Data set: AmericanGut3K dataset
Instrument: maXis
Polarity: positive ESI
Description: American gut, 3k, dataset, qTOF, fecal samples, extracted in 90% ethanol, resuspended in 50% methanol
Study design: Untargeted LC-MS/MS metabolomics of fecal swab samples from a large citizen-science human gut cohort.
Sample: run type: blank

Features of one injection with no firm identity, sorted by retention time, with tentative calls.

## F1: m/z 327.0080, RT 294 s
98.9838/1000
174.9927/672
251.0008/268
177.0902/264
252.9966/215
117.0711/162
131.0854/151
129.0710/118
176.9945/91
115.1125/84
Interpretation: Tentatively Tris(1-chloro-2-propyl)phosphate, CC(CCl)OP(=O)(OC(C)CCl)OC(C)CCl or a related isomer (C9H18Cl3O4P, [M+H]+).

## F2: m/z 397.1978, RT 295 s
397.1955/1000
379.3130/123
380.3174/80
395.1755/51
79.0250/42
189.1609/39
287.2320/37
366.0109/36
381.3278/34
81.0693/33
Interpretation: By mass alone: 81.0693 C6H9+. Formula: undetermined. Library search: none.

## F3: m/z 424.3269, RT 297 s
407.2993/1000 C21H43O7+ (loss of NH3)
157.1228/859 C9H17O2+
99.0803/472 C6H11O+
117.0910/319 C6H13O2+
424.3284/175 C21H46NO7+ (precursor)
201.0970/166
422.1595/147
293.2448/132
175.1322/129 C9H19O3+
233.1775/126 C15H23NO+•
Interpretation: Tentative composition C21H46NO7+. Confidence 0.67.

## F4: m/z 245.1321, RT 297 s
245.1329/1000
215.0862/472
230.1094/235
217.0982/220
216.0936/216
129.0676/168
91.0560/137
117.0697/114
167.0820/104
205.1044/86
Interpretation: Composition C19H17+; not identified further.

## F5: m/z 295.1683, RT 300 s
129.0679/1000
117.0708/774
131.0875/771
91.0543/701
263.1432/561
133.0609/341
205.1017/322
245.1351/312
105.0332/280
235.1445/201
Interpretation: Tentative composition C20H23O2+. Much of the strong signal is not assigned to this ion.

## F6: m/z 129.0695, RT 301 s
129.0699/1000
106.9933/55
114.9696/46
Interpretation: Tentative composition C10H9+. Possibly formed in the source.

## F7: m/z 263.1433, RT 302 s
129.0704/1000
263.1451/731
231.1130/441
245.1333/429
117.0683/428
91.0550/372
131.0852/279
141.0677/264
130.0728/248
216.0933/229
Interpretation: Mass differences fit H2O to 245.1333. By mass alone: 131.0852 C10H11+, 129.0704 C10H9+, 91.0550 C7H7+. Formula: undetermined. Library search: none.

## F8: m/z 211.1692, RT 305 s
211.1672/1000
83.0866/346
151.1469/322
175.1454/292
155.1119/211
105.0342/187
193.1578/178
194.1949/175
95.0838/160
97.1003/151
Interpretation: Mass differences fit H2O to 193.1578, C2H4O2 to 151.1469. By mass alone: 97.1003 C7H13+. Formula: undetermined. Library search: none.

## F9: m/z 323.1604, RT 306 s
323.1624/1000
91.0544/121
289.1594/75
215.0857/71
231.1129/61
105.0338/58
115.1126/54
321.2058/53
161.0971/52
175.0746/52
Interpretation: By mass alone: 91.0544 C7H7+. Formula: undetermined. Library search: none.

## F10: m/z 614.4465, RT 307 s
614.4460/1000 C30H64NO11+ (precursor)
117.0906/832 C6H13O2+
175.1330/610 C9H19O3+
599.4333/399
233.1762/311 C15H23NO+•
291.2131/129
181.1088/99 C10H15NO2+•
233.1281/97
591.1475/90
221.0592/71
Interpretation: Tentative composition C30H64NO11+. Confidence 0.54.

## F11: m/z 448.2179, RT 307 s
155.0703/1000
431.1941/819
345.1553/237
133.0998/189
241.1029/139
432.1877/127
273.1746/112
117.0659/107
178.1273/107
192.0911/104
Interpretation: By mass alone: 155.0703 C8H11O3+. Formula: undetermined. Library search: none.

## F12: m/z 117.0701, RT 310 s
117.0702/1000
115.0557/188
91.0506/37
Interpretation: Tentative composition C9H9+. Possibly formed in the source.

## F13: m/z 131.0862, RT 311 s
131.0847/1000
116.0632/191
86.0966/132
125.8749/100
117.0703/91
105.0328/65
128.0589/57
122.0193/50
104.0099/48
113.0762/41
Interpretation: Mass differences fit H2O to 113.0762. By mass alone: 117.0703 C9H9+. Formula: undetermined. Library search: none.

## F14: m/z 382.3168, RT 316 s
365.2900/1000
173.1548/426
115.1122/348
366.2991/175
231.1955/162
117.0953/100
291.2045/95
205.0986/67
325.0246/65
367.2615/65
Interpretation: Mass differences fit NH3 to 365.2900. By mass alone: 115.1122 C7H15O+. Formula: undetermined. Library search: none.

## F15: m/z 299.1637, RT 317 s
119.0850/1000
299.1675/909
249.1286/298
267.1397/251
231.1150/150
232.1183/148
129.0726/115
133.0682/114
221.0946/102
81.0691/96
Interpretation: By mass alone: 119.0850 C9H11+, 81.0691 C6H9+. Tentative formulas, best first: C19H23O3+, score 0.49. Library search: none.

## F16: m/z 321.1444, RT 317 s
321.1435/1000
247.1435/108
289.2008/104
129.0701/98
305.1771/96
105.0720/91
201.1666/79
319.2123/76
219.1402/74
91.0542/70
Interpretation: Tentative composition C19H22NaO3+. This ion alone may not settle the call.

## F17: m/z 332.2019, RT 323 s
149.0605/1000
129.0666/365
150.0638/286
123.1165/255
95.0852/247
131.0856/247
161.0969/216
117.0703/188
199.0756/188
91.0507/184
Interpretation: By mass alone: 131.0856 C10H11+, 123.1165 C9H15+, 117.0703 C9H9+, 95.0852 C7H11+. Formula: undetermined. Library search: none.

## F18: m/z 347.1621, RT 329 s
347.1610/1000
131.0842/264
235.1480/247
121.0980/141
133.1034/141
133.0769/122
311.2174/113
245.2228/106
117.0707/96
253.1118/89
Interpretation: By mass alone: 117.0707 C9H9+. Formula: undetermined. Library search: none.

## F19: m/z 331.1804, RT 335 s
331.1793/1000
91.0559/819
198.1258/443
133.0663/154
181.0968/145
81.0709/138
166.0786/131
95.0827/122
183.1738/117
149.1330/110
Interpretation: By mass alone: 149.1330 C11H17+. Formula: undetermined. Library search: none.

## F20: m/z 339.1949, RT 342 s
131.0855/1000 C10H11+
129.0691/295 C10H9+
91.0540/264 C7H7+
132.0870/138
117.0686/131 C9H9+
141.0675/116
179.0869/112
205.1021/102 C16H13+ (loss of C6H14O3)
145.0658/98
275.1494/78
Interpretation: C22H27O3+; most likely C22H26O3 as [M+H]+. No structure assigned. Confidence 0.72.

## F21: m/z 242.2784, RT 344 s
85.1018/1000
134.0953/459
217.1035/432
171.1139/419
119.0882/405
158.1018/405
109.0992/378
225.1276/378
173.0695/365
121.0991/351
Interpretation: Formula: undetermined. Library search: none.

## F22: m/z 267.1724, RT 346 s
98.9844/1000 H4O4P+ (loss of C12H24)
155.0487/224
105.0331/171
212.1470/128
211.1089/93 C8H20O4P+ (loss of C4H8)
147.1201/73
118.0739/71
151.1462/70
203.1314/68
249.2222/65
Interpretation: Tentatively Tributyl phosphate, CCCCOP(=O)(OCCCC)OCCCC (C12H27O4P, [M+H]+). Class: Organic phosphoric acids and derivatives. Confidence 0.56.
Ranked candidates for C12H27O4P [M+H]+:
Tributyl phosphate, CCCCOP(=O)(OCCCC)OCCCC: 0.56
Triisobutyl phosphate, CC(C)COP(=O)(OCC(C)C)OCC(C)C: 0.07
other: 0.37

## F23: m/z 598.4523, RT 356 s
598.4513/1000 C30H64NO10+ (precursor)
157.1217/805 C9H17O2+
99.0803/347 C6H11O+
581.4258/331 C30H61O10+ (loss of NH3)
87.0441/281 C4H7O2+
215.1646/170 C12H23O3+
203.1305/109 C13H17NO+•
582.4334/102
317.0949/86
341.3017/86
Interpretation: Tentative composition C30H64NO10+. Confidence 0.57.

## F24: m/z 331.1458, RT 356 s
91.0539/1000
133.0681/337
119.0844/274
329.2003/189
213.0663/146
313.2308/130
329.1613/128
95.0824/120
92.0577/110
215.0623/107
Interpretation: By mass alone: 91.0539 C7H7+. Formula: undetermined. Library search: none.

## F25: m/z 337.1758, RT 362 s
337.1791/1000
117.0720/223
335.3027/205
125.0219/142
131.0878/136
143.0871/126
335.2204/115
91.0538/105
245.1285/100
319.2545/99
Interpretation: By mass alone: 91.0538 C7H7+. Formula: undetermined. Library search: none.

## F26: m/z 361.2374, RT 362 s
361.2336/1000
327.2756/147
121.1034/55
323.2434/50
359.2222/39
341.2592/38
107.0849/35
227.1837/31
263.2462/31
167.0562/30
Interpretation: By mass alone: 107.0849 C8H11+. Formula: undetermined. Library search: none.

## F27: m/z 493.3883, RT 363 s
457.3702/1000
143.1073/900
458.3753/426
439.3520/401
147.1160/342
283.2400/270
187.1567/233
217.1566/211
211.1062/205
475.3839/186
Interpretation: Tentative composition C30H53O5+.

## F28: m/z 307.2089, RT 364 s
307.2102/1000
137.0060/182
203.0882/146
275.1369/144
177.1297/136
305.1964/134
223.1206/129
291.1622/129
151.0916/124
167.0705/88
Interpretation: C19H31OS+; most likely C19H30OS as [M+H]+. No structure assigned.

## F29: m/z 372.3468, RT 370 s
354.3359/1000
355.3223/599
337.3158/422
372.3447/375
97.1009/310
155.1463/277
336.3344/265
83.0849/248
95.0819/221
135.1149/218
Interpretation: Composition C22H46NO3+; not identified further.

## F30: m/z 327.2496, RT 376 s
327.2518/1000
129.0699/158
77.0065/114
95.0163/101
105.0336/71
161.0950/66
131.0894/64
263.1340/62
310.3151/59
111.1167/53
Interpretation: By mass alone: 111.1167 C8H15+. Formula: undetermined. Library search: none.
